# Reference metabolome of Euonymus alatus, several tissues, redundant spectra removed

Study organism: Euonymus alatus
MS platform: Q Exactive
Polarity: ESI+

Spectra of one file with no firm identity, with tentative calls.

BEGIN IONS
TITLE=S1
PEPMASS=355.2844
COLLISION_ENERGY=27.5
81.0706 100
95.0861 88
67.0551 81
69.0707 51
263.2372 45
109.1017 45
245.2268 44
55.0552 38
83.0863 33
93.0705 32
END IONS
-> C21H39O4+; most likely C21H38O4 as [M+H]+. No structure assigned.
Peaks:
m/z 263.2372 C18H31O+ (loss of C3H8O3)
m/z 245.2268 C18H29+
m/z 109.1017 C8H13+
m/z 95.0861 C7H11+
m/z 93.0705 C7H9+
m/z 83.0863 C6H11+
m/z 81.0706 C6H9+
m/z 69.0707 C5H9+
m/z 67.0551 C5H7+
m/z 55.0552 C4H7+

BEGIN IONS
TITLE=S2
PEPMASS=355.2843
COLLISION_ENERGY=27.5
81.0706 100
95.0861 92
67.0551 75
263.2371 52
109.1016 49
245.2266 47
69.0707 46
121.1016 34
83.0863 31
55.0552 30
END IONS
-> C21H39O4+; most likely C21H38O4 as [M+H]+. No structure assigned.
Peaks:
m/z 263.2371 C18H31O+ (loss of C3H8O3)
m/z 245.2266 C18H29+
m/z 121.1016 C9H13+
m/z 109.1016 C8H13+
m/z 95.0861 C7H11+
m/z 83.0863 C6H11+
m/z 81.0706 C6H9+
m/z 69.0707 C5H9+
m/z 67.0551 C5H7+
m/z 55.0552 C4H7+

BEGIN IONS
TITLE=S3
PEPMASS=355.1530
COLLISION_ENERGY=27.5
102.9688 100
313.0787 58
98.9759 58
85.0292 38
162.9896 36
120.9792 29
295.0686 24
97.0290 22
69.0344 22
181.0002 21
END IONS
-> Fragments with one fitting formula: 97.0290 C5H5O2+, 85.0292 C4H5O2+. No confident formula. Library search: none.
